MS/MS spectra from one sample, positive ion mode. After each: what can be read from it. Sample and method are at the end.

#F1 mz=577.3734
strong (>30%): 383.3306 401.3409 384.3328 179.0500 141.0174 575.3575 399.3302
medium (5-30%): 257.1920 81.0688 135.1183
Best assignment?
Ion C33H53O8+, likely [M+H]+ of C33H52O8; structure open. Class: Steroids and steroid derivatives. RT 439 s.
Assigned peaks: 81.0688: C6H9+; 135.1183: C10H15+; 141.0174: C6H5O4+; 179.0500: C13H7O+; 257.1920: C18H25O+; 383.3306: C27H43O+; 399.3302: C27H43O2+; 401.3409: C27H45O2+

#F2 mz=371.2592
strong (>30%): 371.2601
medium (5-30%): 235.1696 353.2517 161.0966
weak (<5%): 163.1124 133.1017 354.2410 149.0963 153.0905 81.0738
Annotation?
Mass differences fit H2O to 353.2517. No confident formula. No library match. RT 439 s.

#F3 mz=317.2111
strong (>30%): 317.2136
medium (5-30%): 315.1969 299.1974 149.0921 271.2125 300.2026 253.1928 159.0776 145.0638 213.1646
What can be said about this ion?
No confident formula. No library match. RT 432 s.

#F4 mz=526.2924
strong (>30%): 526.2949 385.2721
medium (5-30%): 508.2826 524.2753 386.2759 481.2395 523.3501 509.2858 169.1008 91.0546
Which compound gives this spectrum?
Composition C27H45NO7P+; not identified further. RT 431 s.

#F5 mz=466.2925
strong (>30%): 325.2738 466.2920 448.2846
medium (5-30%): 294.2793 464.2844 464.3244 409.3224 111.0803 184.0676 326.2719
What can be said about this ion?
Tentative composition C22H45NO7P+. Class: Glycerophospholipids. RT 438 s.
Assigned peaks: 111.0803: C7H11O+; 294.2793: C19H36NO+; 325.2738: C20H37O3+; 326.2719: C19H36NO3+; 448.2846: C22H43NO6P+ loss of H2O; 466.2920: C22H45NO7P+ precursor

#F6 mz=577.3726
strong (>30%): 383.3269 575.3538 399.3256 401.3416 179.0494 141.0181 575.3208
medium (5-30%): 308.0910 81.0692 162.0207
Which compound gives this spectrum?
Tentative composition C33H53O8+. RT 441 s.
Assigned peaks: 81.0692: C6H9+; 141.0181: C6H5O4+; 179.0494: C13H7O+; 399.3256: C27H43O2+; 401.3416: C27H45O2+

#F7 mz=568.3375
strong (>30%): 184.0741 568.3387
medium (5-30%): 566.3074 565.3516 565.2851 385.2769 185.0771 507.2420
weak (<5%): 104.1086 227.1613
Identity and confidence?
Tentatively the lipid LPC 22:6 (C30H50NO7P, [M+H]+). RT 428 s.
Assigned peaks: 104.1086: C5H14NO+; 184.0741: C5H15NO4P+; 385.2769: C25H37O3+; 568.3387: C30H51NO7P+ precursor

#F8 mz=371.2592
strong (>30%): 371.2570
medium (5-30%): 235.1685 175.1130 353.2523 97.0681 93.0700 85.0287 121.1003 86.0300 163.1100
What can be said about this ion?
Tentative composition C24H35O3+. A better scan would help confirm this. RT 438 s.

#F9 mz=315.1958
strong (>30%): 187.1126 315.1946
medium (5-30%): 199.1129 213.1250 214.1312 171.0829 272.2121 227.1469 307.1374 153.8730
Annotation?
[M+H]+ of C20H26O3; probably CC(C)c1ccc2c(c1)C(=O)CC1C(C)(C(=O)O)CCCC21C or a near isomer. RT 426 s.
Assigned peaks: 187.1126: C13H15O+; 199.1129: C14H15O+
Possible structures for C20H26O3 [M+H]+ (probability): CC(C)c1ccc2c(c1)C(=O)CC1C(C)(C(=O)O)CCCC21C 43%; none of these 57%

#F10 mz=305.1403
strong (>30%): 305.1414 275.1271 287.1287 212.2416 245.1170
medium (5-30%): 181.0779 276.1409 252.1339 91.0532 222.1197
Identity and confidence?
Mass differences fit H2O to 287.1287. No confident formula. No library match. RT 440 s.

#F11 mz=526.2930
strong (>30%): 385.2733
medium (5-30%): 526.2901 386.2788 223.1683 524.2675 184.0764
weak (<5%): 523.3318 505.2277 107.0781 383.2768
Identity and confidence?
Composition C27H45NO7P+; not identified further. RT 426 s.

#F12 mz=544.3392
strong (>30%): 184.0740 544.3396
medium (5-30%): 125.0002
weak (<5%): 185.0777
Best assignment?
Tentatively the lipid LPC 20:4 (C28H50NO7P, [M+H]+). RT 426 s.
Assigned peaks: 125.0002: C2H6O4P+; 184.0740: C5H15NO4P+; 544.3396: C28H51NO7P+ precursor

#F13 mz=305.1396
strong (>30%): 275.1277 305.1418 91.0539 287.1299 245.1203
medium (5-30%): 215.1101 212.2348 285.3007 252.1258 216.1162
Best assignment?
Tentative composition C17H21O5+. RT 438 s.
Assigned peaks: 91.0539: C7H7+; 245.1203: C15H17O3+ loss of C2H4O2; 275.1277: C16H19O4+ loss of CH2O; 287.1299: C17H19O4+ loss of H2O; 305.1418: C17H21O5+ precursor

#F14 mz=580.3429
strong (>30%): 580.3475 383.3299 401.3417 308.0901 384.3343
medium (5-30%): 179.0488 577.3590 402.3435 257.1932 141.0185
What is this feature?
Tentative composition C30H50N3O6S+. A better scan would help confirm this. RT 440 s.
Assigned peaks: 141.0185: C6H5O4+
Possible structures for C30H49N3O6S [M+H]+ (probability): CC(C)=CCCC(C)=CCCC(C)=CCCC(C)=CCNC(CCC(=O)NC(CS)C(=O)NCC(=O)O)C(=O)O 24%; CC(C)=CCCC(C)=CCCC(C)=CCCC(C)=CCSCC(NC(=O)CCC(N)C(=O)O)C(=O)NCC(=O)O 14%; none of these 62%

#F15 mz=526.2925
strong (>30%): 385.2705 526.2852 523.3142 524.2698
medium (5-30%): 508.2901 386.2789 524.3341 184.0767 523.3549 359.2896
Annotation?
Tentative composition C27H45NO7P+. RT 428 s.

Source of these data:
Source: Mus musculus
MS platform: maXis
Extract: ethanol-water (9:1)
Method: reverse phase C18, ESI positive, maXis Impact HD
Treatment: high-fat diet
Material: feces
Strain: C57Bl/6
Antibiotics: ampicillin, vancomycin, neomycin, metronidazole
Health: NASH, obesity, HCC, ABX
Time: 11 months
Study: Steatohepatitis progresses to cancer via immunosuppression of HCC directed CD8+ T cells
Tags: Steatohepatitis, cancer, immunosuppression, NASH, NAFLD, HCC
